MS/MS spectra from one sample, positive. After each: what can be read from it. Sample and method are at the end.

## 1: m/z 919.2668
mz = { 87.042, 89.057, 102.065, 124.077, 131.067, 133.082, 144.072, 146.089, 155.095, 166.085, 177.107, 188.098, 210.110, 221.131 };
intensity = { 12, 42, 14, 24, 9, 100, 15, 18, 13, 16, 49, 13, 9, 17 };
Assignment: By mass alone: 124.077 C7H10NO+, 102.065 C3H8N3O+. Formula: undetermined. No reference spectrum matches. tR 330 s.

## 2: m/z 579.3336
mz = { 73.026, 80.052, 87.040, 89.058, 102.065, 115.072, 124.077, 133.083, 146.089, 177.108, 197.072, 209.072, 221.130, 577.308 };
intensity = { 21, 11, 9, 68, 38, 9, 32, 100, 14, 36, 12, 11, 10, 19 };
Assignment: By mass alone: 124.077 C7H10NO+, 102.065 C3H8N3O+. Formula: undetermined. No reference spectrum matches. tR 297 s.

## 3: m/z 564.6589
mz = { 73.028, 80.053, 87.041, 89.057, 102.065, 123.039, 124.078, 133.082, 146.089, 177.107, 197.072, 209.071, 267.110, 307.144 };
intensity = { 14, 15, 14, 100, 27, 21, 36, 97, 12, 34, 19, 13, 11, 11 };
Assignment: By mass alone: 102.065 C3H8N3O+, 73.028 C3H5O2+. Formula: undetermined. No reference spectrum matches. tR 296 s.

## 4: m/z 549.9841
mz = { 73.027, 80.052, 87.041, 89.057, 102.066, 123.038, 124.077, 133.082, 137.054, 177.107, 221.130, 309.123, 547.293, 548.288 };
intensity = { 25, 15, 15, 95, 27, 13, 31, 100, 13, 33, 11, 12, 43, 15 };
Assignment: By mass alone: 124.077 C7H10NO+. Formula: undetermined. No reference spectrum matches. tR 294 s.

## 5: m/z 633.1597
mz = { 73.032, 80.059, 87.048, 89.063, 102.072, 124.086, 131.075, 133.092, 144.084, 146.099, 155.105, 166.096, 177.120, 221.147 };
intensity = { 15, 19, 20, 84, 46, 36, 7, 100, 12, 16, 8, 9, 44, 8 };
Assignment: Formula: undetermined. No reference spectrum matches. tR 315 s.

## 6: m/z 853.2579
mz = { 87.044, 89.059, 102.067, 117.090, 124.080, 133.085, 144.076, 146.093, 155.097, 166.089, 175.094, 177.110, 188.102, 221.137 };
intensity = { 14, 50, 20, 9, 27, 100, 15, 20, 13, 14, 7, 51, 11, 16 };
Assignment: By mass alone: 144.076 C5H10N3O2+, 89.059 C4H9O2+, 87.044 C4H7O2+. Possible markers: 89.059 (polyethylene glycol unit). Formula: undetermined. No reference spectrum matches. tR 329 s.

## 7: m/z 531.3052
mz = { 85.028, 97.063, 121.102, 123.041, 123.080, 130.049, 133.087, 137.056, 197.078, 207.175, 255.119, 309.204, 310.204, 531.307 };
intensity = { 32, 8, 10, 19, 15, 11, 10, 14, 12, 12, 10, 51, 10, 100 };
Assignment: By mass alone: 121.102 C9H13+, 85.028 C4H5O2+. Formula: undetermined. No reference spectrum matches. tR 348 s.

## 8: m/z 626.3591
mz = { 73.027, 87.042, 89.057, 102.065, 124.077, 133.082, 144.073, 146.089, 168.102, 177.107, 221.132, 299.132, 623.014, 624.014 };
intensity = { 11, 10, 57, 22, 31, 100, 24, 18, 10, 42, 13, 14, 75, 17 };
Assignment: Best ion formula, uncertain: C32H52NO11+. A better scan would help confirm this. Some main peaks are unassigned, so the spectrum may be mixed. tR 314 s.

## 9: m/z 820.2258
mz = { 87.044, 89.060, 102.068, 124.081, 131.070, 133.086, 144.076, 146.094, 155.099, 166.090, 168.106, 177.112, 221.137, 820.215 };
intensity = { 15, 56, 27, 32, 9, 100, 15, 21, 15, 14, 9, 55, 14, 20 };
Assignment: By mass alone: 89.060 C4H9O2+, 87.044 C4H7O2+. Possible markers: 89.060 (polyethylene glycol unit). Formula: undetermined. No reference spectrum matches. tR 326 s.

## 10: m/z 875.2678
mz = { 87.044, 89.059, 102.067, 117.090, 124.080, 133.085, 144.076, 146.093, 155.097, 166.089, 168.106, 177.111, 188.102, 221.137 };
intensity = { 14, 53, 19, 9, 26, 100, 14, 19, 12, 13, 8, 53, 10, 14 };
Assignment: By mass alone: 144.076 C5H10N3O2+, 89.059 C4H9O2+, 87.044 C4H7O2+. Possible markers: 89.059 (polyethylene glycol unit). Formula: undetermined. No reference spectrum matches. tR 328 s.

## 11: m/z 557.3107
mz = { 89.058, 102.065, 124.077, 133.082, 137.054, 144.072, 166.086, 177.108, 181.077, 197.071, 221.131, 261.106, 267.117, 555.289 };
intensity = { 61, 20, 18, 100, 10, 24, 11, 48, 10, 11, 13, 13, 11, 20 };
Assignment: By mass alone: 124.077 C7H10NO+, 102.065 C3H8N3O+. Formula: undetermined. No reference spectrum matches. tR 294 s.

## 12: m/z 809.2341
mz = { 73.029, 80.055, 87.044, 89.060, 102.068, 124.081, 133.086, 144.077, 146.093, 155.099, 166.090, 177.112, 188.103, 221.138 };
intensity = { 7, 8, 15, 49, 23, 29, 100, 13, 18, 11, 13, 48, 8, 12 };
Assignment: By mass alone: 89.060 C4H9O2+, 87.044 C4H7O2+, 73.029 C3H5O2+. Possible markers: 89.060 (polyethylene glycol unit). Formula: undetermined. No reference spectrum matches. tR 325 s.

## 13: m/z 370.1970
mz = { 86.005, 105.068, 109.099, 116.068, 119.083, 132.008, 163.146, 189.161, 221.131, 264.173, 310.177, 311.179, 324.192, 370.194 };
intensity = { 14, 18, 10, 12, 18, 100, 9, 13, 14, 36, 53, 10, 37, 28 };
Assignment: Losses from the precursor: CH2O2 to 324.192, C2H4O2 to 310.177. Formula: undetermined. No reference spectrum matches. tR 343 s.

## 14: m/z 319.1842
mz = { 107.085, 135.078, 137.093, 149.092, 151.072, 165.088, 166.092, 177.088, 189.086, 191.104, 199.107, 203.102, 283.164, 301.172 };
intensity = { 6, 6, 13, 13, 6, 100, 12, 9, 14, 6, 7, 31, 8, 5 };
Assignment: By mass alone: 107.085 C8H11+. Candidate ion formulas, none certain: C14H27N2O6+ (77% of fragment height). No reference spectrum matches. tR 340 s.

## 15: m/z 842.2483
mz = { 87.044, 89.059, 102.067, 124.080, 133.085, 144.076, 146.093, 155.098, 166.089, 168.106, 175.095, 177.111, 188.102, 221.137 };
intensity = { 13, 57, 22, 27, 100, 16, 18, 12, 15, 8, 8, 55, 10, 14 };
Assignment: By mass alone: 144.076 C5H10N3O2+, 89.059 C4H9O2+, 87.044 C4H7O2+. Possible markers: 89.059 (polyethylene glycol unit). Formula: undetermined. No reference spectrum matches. tR 326 s.

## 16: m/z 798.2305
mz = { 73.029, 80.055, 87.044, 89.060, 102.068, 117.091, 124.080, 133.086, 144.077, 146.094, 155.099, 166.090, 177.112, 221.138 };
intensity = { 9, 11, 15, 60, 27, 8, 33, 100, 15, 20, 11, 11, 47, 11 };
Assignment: By mass alone: 89.060 C4H9O2+, 87.044 C4H7O2+, 73.029 C3H5O2+. Possible markers: 89.060 (polyethylene glycol unit). Formula: undetermined. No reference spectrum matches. tR 325 s.

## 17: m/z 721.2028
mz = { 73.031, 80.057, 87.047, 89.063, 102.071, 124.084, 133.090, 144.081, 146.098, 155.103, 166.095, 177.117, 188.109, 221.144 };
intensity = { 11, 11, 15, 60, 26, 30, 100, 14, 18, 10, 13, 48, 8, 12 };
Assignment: By mass alone: 146.098 C10H12N+, 144.081 C10H10N+. Formula: undetermined. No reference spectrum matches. tR 320 s.

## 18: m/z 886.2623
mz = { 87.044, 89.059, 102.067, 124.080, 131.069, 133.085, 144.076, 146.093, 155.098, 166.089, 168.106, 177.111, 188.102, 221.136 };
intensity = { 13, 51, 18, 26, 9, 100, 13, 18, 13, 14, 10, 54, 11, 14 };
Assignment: By mass alone: 144.076 C5H10N3O2+, 89.059 C4H9O2+, 87.044 C4H7O2+. Possible markers: 89.059 (polyethylene glycol unit). Formula: undetermined. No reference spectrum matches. tR 329 s.

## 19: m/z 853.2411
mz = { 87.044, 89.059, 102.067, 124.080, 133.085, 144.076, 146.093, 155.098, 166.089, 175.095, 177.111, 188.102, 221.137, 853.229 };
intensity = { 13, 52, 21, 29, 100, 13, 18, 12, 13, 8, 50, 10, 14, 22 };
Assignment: By mass alone: 144.076 C5H10N3O2+, 89.059 C4H9O2+, 87.044 C4H7O2+. Possible markers: 89.059 (polyethylene glycol unit). Formula: undetermined. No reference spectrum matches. tR 327 s.

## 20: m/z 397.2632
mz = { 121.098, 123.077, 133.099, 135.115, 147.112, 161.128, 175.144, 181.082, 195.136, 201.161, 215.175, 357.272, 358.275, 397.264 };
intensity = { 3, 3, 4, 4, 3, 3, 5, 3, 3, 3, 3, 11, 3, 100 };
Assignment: By mass alone: 147.112 C6H15N2O2+. Formula: undetermined. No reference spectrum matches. tR 338 s.

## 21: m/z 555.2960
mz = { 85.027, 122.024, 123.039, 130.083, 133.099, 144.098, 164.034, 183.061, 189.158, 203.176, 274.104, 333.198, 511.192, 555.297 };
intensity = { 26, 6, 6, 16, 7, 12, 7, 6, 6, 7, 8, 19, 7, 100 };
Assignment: Formula: undetermined. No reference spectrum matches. tR 345 s.

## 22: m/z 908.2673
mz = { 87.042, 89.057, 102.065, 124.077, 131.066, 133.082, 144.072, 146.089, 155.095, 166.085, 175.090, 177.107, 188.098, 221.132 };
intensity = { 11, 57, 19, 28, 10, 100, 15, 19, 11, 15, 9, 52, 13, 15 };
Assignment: By mass alone: 124.077 C7H10NO+, 102.065 C3H8N3O+. Formula: undetermined. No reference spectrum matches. tR 330 s.

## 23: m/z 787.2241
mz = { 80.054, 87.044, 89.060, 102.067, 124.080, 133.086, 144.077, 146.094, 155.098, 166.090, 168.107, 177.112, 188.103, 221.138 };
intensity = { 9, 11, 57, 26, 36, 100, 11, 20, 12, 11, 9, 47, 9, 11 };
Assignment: By mass alone: 89.060 C4H9O2+, 87.044 C4H7O2+. Possible markers: 89.060 (polyethylene glycol unit). Formula: undetermined. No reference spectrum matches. tR 325 s.

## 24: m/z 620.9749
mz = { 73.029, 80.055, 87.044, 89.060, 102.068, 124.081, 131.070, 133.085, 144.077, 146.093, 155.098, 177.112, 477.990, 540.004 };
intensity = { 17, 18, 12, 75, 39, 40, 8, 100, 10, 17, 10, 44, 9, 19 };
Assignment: Reads as inorganic or metal-containing ion. A better scan would help confirm this. Estimated probability 0.78. tR 326 s.

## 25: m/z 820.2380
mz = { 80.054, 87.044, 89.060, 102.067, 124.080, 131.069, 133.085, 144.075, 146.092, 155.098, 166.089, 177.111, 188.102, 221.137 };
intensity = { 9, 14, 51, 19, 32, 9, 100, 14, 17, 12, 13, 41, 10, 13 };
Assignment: By mass alone: 89.060 C4H9O2+, 87.044 C4H7O2+. Possible markers: 89.060 (polyethylene glycol unit). Formula: undetermined. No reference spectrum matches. tR 327 s.

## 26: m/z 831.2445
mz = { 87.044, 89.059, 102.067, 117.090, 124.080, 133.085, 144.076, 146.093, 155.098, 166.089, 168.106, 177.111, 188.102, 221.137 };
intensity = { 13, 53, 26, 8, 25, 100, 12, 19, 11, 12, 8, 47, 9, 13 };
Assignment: By mass alone: 144.076 C5H10N3O2+, 89.059 C4H9O2+, 87.044 C4H7O2+. Possible markers: 89.059 (polyethylene glycol unit). Formula: undetermined. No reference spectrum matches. tR 327 s.

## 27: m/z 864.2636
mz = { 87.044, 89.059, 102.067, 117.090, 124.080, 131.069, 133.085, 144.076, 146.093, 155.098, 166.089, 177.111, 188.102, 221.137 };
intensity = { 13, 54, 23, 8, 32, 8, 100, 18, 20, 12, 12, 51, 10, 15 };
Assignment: By mass alone: 89.059 C4H9O2+, 87.044 C4H7O2+. Possible markers: 89.059 (polyethylene glycol unit). Formula: undetermined. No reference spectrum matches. tR 328 s.

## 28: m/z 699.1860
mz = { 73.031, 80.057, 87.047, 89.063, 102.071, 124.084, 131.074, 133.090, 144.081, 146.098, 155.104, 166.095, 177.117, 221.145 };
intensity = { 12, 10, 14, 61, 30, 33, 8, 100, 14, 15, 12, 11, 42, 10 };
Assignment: By mass alone: 146.098 C10H12N+, 144.081 C10H10N+. Formula: undetermined. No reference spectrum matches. tR 319 s.

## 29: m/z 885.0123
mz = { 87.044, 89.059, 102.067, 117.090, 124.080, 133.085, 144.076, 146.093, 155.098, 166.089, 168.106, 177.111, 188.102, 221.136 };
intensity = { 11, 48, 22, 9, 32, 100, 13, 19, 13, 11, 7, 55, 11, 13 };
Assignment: By mass alone: 144.076 C5H10N3O2+, 89.059 C4H9O2+, 87.044 C4H7O2+. Possible markers: 89.059 (polyethylene glycol unit). Formula: undetermined. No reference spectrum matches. tR 329 s.

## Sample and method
Organism: Homo sapiens
Instrument: maXis
Preparation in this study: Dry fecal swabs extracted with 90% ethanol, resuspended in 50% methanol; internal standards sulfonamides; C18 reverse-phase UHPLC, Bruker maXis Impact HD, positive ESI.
This injection: extract: 90% ethanol, resuspended in 50% methanol; method: C18 RP-UHPLC, positive ESI, Bruker maXis Impact HD; material: feces (swab extract)
Dataset: feeding study
Accession: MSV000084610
